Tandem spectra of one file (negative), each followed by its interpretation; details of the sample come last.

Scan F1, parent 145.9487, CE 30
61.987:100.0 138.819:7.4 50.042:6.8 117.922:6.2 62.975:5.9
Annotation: Likely inorganic or metal-containing ion. (p = 0.65). It comes off at 7.1 min.

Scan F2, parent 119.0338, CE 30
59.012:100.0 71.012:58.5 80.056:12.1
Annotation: Tentative composition C4H7O4-. (p = 0.72). It comes off at 7.2 min.
Peak formulas, by exact mass: 71.012: C3H3O2- (loss of CH4O2) | 59.012: C2H3O2- (loss of C2H4O2)

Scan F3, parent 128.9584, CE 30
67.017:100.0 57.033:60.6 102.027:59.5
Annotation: Tentative composition C3HN2S2-. Much of the strong signal is not assigned to this ion. It comes off at 7.2 min.

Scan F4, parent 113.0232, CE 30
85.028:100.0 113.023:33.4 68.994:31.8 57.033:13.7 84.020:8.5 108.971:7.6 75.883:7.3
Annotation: C5H5O3-; most likely C5H6O3 as [M-H]-. No structure assigned. (p = 0.88) The spectrum may be mixed. It comes off at 7.2 min.
Peak formulas, by exact mass: 113.023: C5H5O3- (precursor) | 85.028: C4H5O2- (loss of CO) | 57.033: C3H5O- (loss of C2O2)
Candidates for C5H6O3 [M-H]-, with the chance of each: 22% CC1=C(O)C(=O)CO1 | 6% 2-methyloxolane-3,4-dione, CC1OCC(=O)C1=O | 4% 3-hydroxy-2H-pyran-5-one, O=C1C=C(O)COC1 | 68% none of these

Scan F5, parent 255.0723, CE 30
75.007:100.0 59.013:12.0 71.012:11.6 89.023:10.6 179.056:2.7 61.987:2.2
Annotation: Tentative composition C8H15O9-. (p = 0.81). It comes off at 7.2 min.
Peak formulas, by exact mass: 89.023: C3H5O3- | 75.007: C2H3O3- | 71.012: C3H3O2- | 59.013: C2H3O2-
Candidates for C8H16O9 [M-H]-, with the chance of each: 19% O=C(CO)OC(O)C(O)C(O)C(O)C(O)CO | 8% 2,3,4,5,6,7,8-heptahydroxyoctanoic acid, O=C(O)C(O)C(O)C(O)C(O)C(O)C(O)CO | 7% 2-[(2R,3S,4R,5R)-1,2,3,4,5,6-hexahydroxyhexoxy]acetic acid, O=C(O)COC(O)C(O)C(O)C(O)C(O)CO | 66% none of these

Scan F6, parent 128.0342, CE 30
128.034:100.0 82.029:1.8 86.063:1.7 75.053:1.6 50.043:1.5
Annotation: Tentative composition C5H6NO3-. It comes off at 7.2 min.

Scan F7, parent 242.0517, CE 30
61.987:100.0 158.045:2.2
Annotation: Tentative composition C6H12NO9-. (p = 0.52). It comes off at 7.2 min.

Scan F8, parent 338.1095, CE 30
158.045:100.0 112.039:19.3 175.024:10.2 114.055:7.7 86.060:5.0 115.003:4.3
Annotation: Losses from the precursor: C6H12O6 to 158.045. Candidate ion formulas, none certain: C12H20NO10-, score 0.77; C13H24NO5S2-, score 0.13. The first would be C12H21NO10 as [M-H]-. If C12H20NO10-: assigned ions: 175.024 C6H7O6-, 158.045 C6H8NO4-, 115.003 C4H3O4-, 114.055 C5H8NO2-, 112.039 C5H6NO2-, 86.060 C4H8NO-. It comes off at 7.2 min.

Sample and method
Species: Arabidopsis thaliana
Acquired on: Thermo Q Exactive HF hybrid Orbitrap
This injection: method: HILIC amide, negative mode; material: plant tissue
Project: Arabidopsis Nit1 knockout metabolomics
Repository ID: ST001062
